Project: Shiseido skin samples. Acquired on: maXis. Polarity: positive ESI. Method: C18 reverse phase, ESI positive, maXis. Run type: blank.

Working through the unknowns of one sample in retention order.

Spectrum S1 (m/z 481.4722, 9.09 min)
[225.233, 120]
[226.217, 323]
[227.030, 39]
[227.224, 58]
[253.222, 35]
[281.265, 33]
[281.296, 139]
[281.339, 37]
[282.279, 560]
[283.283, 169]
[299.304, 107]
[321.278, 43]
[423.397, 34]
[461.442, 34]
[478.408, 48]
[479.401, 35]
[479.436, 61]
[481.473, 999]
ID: C30H61N2O2+; most likely C30H60N2O2 as [M+H]+. No structure assigned. This scan alone may not settle the call.
Annotated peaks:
  225.233: C14H29N2+
  226.217: C14H28NO+
  281.296: C18H37N2+
  282.279: C18H36NO+
  299.304: C18H39N2O+
  423.397: C26H51N2O2+ (loss of C4H10)
  481.473: C30H61N2O2+ (precursor)
Structure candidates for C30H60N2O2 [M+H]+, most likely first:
  CCCCCCCCCCCCCCCC(=O)NCCNC(=O)CCCCCCCCCCC (in silico) 0.16
  not listed 0.84

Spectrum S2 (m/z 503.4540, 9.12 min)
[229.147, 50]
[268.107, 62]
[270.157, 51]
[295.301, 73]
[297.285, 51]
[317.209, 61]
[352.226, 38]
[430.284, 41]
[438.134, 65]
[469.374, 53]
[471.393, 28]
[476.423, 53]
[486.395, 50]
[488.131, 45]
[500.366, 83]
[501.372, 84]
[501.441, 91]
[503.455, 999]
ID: Composition C30H60N2NaO2+; not identified further. Another ion of the same compound would help confirm this.

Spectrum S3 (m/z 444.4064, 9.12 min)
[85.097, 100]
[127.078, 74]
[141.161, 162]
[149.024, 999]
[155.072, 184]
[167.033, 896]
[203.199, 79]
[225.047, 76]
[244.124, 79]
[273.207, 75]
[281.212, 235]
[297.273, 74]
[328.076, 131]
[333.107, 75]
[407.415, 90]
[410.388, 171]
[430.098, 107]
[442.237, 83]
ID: Tentative composition C26H54NO4+.

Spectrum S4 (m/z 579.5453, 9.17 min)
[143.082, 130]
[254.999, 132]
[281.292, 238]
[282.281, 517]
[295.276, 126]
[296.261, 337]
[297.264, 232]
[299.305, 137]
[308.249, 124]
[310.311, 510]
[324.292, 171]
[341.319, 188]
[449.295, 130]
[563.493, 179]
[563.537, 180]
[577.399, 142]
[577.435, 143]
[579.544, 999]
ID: C36H71N2O3+; most likely C36H70N2O3 as [M+H]+. No structure assigned. This scan alone may not settle the call.
Annotated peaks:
  143.082: C6H11N2O2+
  281.292: C18H37N2+
  282.281: C18H36NO+
  295.276: C18H35N2O+
  296.261: C18H34NO2+
  299.305: C18H39N2O+
  310.311: C20H40NO+
  324.292: C20H38NO2+
  341.319: C20H41N2O2+
  579.544: C36H71N2O3+ (precursor)

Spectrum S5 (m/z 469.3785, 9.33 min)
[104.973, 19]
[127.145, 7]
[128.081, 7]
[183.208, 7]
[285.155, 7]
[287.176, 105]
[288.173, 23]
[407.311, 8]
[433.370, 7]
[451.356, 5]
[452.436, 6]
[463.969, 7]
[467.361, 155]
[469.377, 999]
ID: Tentative formulas, best first: C30H49N2O2+, score 0.21. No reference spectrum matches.

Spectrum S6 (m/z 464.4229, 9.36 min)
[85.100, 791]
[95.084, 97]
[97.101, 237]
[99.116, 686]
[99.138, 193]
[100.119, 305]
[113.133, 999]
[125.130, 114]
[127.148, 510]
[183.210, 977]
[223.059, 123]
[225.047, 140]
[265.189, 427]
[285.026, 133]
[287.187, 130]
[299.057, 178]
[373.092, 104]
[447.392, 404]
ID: Small ions: 127.148 C9H19+, 113.133 C8H17+, 99.116 C7H15+, 97.101 C7H13+, 85.100 C6H13+. Tentative formulas, best first: C28H54N3O2+, score 0.31. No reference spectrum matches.

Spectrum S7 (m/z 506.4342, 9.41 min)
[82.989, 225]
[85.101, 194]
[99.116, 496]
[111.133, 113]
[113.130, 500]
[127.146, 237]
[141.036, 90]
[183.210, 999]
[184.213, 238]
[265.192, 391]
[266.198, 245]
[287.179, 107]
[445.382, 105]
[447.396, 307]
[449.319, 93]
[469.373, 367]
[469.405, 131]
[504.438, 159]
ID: Small ions: 99.116 C7H15+, 85.101 C6H13+. No formula scored well. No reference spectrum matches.

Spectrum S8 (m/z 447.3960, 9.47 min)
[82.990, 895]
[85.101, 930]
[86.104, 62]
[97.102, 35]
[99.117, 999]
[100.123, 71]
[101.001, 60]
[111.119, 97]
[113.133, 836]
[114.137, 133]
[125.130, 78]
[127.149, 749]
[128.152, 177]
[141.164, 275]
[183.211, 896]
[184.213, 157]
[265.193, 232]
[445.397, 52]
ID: Small ions: 141.164 C10H21+, 127.149 C9H19+, 113.133 C8H17+, 111.119 C8H15+, 99.117 C7H15+, 85.101 C6H13+. Tentative formulas, best first: C28H51N2O2+, score 0.47; C33H51+, score 0.31; C31H52Na+, score 0.17. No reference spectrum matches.

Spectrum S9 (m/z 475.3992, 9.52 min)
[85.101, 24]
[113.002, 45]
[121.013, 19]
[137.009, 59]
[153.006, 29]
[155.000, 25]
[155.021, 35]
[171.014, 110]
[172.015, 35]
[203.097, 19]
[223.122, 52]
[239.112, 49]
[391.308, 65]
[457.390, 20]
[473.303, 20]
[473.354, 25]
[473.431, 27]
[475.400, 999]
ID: Precursor loses H2O to 457.390. Small ions: 85.101 C6H13+. No formula scored well. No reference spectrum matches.

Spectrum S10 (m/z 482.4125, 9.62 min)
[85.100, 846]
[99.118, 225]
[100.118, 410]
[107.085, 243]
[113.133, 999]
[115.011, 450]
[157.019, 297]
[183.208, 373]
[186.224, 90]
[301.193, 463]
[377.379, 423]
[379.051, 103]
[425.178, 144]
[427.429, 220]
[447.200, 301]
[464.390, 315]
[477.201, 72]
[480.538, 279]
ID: Small ions: 113.133 C8H17+, 99.118 C7H15+, 85.100 C6H13+. No formula scored well. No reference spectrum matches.

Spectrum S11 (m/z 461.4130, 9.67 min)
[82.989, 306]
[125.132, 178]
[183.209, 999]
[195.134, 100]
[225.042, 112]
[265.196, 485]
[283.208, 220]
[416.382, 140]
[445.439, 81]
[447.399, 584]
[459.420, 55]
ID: Small ions: 125.132 C9H17+. Tentative formulas, best first: C32H54Na+, score 0.18. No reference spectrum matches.

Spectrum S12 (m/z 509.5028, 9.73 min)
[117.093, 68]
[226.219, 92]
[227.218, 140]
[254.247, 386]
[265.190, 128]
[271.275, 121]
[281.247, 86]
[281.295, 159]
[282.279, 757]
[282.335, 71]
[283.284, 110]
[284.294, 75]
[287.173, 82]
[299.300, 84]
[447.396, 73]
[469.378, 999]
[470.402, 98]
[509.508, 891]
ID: C32H65N2O2+; most likely C32H64N2O2 as [M+H]+. No structure assigned. Likely class: Fatty Acyls. This scan alone may not settle the call.
Annotated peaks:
  117.093: C6H13O2+
  226.219: C14H28NO+
  254.247: C16H32NO+
  271.275: C16H35N2O+
  281.247: C18H33O2+
  281.295: C18H37N2+
  282.279: C18H36NO+
  284.294: C18H38NO+
  509.508: C32H65N2O2+ (precursor)
Structure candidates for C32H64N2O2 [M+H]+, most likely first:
  N-[2-(tetradecanoylamino)ethyl]hexadecanamide, CCCCCCCCCCCCCCCC(=O)NCCNC(=O)CCCCCCCCCCCCC 0.41
  not listed 0.59

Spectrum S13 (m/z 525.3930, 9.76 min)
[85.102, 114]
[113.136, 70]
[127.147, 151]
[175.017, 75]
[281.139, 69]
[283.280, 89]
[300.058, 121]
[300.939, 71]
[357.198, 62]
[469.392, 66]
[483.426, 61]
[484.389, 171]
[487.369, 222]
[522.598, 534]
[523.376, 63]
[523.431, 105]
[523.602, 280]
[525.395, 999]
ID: Small ions: 127.147 C9H19+, 85.102 C6H13+. No formula scored well. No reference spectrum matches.

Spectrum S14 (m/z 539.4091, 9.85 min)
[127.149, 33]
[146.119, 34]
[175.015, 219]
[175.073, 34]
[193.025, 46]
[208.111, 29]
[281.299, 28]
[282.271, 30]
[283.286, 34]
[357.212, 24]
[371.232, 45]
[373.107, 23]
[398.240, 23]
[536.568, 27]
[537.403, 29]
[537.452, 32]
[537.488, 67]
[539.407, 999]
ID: Tentative composition C33H56NaO4+. Another ion of the same compound would help confirm this.
Annotated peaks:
  127.149: C9H19+
  539.407: C33H56NaO4+ (precursor)

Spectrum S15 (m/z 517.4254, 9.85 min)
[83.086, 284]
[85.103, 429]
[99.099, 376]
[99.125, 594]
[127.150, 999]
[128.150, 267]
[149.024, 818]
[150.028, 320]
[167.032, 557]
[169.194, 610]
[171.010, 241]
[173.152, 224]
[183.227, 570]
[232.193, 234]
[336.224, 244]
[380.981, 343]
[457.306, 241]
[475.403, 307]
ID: Tentative composition C33H57O4+. Some main peaks are unassigned, so the spectrum may be mixed.

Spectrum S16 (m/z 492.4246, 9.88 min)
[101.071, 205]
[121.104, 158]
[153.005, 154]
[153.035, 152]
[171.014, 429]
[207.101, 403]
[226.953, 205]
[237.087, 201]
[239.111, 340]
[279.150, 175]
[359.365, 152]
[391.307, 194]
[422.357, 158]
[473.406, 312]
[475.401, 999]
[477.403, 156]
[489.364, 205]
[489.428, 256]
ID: Precursor loses NH3 to 475.401. Small ions: 101.071 C4H9N2O+. No formula scored well. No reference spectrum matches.

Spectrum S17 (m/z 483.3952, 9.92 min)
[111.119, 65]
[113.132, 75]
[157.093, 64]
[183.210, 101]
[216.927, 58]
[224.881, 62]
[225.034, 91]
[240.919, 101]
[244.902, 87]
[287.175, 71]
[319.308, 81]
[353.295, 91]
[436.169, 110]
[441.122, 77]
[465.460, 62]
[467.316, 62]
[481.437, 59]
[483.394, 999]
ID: Small ions: 113.132 C8H17+, 111.119 C8H15+. No formula scored well. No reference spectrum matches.
